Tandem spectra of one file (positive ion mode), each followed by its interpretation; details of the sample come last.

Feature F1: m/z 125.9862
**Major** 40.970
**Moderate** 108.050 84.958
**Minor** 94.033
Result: Likely inorganic or metal-containing ion. Confidence 0.65. Retention time: 92 s.

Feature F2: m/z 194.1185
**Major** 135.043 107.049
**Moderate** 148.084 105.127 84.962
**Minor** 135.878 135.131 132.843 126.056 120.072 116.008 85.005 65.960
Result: Best ion formula, uncertain: C11H16NO2+. The call may need more than this one scan. Confidence 0.55. Retention time: 92 s.
Peaks:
  107.049: C7H7O+ loss of C4H9NO
  135.043: C8H7O2+ loss of C3H9N

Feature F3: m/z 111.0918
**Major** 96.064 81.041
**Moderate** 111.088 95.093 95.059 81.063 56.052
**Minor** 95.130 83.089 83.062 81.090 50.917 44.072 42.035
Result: Ion formula C6H11N2+; adduct and structure open. Much of the strong signal is not assigned to this ion. Retention time: 96 s.

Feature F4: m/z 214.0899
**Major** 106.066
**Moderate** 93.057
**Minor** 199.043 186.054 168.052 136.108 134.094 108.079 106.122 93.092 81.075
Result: Best ion formula, uncertain: C10H16NO2S+. This scan alone may not settle the call. Retention time: 102 s.

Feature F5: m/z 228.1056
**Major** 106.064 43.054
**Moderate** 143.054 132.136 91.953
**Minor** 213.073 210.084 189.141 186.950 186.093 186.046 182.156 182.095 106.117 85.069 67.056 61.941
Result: Best ion formula, uncertain: C11H18NO2S+. Confidence 0.55. Retention time: 103 s.
Peaks:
  43.054: C3H7+
  106.064: C7H8N+
  186.093: C9H16NOS+ loss of C2H2O

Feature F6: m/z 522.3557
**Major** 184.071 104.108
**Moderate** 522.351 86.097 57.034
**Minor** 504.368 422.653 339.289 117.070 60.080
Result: Ion formula C26H53NO7P+; adduct and structure open. Likely class: Glycerophospholipids. This scan alone may not settle the call. Confidence 0.98. Retention time: 106 s.
Peaks:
  57.034: C3H5O+
  60.080: C3H10N+
  86.097: C5H12N+
  117.070: C9H9+
  184.071: C9H12O4+•
  522.351: C26H53NO7P+ (precursor)

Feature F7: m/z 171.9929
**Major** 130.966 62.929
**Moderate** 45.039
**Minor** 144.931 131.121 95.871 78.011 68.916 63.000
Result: Likely inorganic or metal-containing ion. Confidence 0.65. Retention time: 107 s.

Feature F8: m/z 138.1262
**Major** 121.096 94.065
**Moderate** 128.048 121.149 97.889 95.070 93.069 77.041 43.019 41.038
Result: Small ions: 94.065 C6H8N+, 93.069 C7H9+, 41.038 C3H5+. Retention time: 110 s.

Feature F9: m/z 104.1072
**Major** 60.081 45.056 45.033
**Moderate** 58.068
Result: Likely Choline, C[N+](C)(C)CCO or a close isomer (C5H14NO, [M]+). Likely class: Organonitrogen compounds. Confidence 0.87. Retention time: 117 s.
Peaks:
  45.033: C2H5O+ loss of C3H9N
  60.081: C3H10N+ loss of C2H4O
Structure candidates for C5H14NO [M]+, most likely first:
  Choline, C[N+](C)(C)CCO: 47%
  none of these: 53%

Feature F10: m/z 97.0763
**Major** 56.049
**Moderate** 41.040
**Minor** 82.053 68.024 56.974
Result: Best ion formula, uncertain: C5H9N2+. Confidence 0.88. Retention time: 119 s.
Peaks:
  56.049: C3H6N+ loss of C2H3N

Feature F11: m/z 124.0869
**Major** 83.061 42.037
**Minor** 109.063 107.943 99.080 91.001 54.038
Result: Ion formula C6H10N3+; adduct and structure open. This scan alone may not settle the call. Confidence 0.98. Retention time: 128 s.
Peaks:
  83.061: C4H7N2+ loss of C2H3N

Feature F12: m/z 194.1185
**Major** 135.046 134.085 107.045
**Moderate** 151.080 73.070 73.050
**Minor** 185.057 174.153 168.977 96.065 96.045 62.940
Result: Ion formula C11H16NO2+; adduct and structure open. This scan alone may not settle the call. Much of the strong signal is not assigned to this ion. Retention time: 139 s.

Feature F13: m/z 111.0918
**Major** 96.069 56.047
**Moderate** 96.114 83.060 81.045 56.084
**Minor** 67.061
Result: Ion formula C6H11N2+; adduct and structure open. This scan alone may not settle the call. Retention time: 145 s.

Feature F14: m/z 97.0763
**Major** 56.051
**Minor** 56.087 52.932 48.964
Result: Ion formula C5H9N2+; adduct and structure open. This scan alone may not settle the call. Retention time: 147 s.

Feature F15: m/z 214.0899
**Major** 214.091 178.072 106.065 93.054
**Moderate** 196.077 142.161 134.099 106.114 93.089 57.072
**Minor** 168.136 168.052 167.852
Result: Precursor loses H2O to 196.077. Small ions: 106.065 C7H8N+, 93.054 C3H9O3+. Retention time: 155 s.

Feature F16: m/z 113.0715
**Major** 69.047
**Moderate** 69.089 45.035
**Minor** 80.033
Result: Best ion formula, uncertain: C5H9N2O+. This scan alone may not settle the call. Much of the strong signal is not assigned to this ion. Retention time: 156 s.

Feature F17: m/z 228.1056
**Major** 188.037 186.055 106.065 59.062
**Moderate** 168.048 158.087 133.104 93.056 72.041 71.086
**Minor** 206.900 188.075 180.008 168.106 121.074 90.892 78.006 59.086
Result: Best ion formula, uncertain: C11H18NO2S+. This scan alone may not settle the call. Retention time: 165 s.

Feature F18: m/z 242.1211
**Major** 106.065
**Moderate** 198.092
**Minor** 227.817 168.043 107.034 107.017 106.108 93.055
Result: C12H20NO2S+; most likely C12H19NO2S as [M+H]+. No structure assigned. This scan alone may not settle the call. Confidence 0.90. Retention time: 171 s.
Peaks:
  106.065: C7H8N+
  107.017: C3H7O2S+

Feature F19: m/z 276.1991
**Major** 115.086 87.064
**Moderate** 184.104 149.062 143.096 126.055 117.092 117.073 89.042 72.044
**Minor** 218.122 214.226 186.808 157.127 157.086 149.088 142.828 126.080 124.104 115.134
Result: Small ions: 72.044 C3H6NO+. Retention time: 173 s.

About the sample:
Species: Mus musculus
Sample metadata: method: Q-TOF positive mode, MS/MS, CSH column
Data set: Metabolomics Workbench ST000321 - GNPS - Effects of LGG on current drinkers gut metabolism
Keywords: Metabolomics Workbench, ST000321, Metabolomics
